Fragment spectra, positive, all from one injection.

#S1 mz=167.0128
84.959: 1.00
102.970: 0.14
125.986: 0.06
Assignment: Likely inorganic or metal-containing ion. Estimated probability 0.80. Collision energy 25.

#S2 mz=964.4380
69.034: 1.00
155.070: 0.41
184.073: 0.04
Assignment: C44H70NO22+; most likely C44H66O22 as [M+NH4]+. No structure assigned. Another ion of the same compound would help confirm this. Estimated probability 0.76. Collision energy 25.

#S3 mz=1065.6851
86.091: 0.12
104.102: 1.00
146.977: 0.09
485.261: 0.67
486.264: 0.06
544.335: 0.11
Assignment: The ion is C52H104N2NaO14P2+. A better scan would help confirm this. Much of the strong signal is not assigned to this ion. Collision energy 30.

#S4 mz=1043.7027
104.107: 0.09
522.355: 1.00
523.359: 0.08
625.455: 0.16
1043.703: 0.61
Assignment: Tentative composition C52H105N2O14P2+. Much of the strong signal is not assigned to this ion. Collision energy 10.

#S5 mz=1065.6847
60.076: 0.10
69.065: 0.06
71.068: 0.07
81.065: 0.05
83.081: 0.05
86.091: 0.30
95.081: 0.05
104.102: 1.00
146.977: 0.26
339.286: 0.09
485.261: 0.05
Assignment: The ion is C52H104N2NaO14P2+. A better scan would help confirm this. Much of the strong signal is not assigned to this ion. Collision energy 50.

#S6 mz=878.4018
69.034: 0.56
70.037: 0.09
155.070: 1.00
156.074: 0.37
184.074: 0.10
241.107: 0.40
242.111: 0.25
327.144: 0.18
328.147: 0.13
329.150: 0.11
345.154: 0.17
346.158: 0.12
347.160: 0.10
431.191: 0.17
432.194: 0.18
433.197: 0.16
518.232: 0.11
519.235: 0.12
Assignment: C40H64NO20+; most likely C40H60O20 as [M+NH4]+. No structure assigned. A better scan would help confirm this. Estimated probability 0.77. Collision energy 10.
Candidates for C40H60O20 [M+NH4]+, with the chance of each: CC1CC(=O)OC(C)CC(=O)OC(C)CC(=O)OC(C)CC(=O)OC(C)CC(=O)OC(C)CC(=O)OC(C)CC(=O)OC(C)CC(=O)OC(C)CC(=O)OC(C)CC(=O)O1 (in silico): 0.14; not listed: 0.86

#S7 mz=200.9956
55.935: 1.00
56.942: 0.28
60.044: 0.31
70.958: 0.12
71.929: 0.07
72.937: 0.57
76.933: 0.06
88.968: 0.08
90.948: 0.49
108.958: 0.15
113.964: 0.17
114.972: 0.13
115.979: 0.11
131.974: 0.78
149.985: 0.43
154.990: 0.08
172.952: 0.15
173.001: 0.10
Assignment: Likely inorganic or metal-containing ion. Estimated probability 0.80. Collision energy 50.

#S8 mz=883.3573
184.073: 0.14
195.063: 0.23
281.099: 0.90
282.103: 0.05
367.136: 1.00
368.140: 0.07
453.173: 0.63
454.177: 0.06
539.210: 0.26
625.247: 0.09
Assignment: Tentative composition C40H60NaO20+. Likely class: Carboxylic acids and derivatives. Estimated probability 0.89. Collision energy 30.

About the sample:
Study organism: Homo sapiens
Title: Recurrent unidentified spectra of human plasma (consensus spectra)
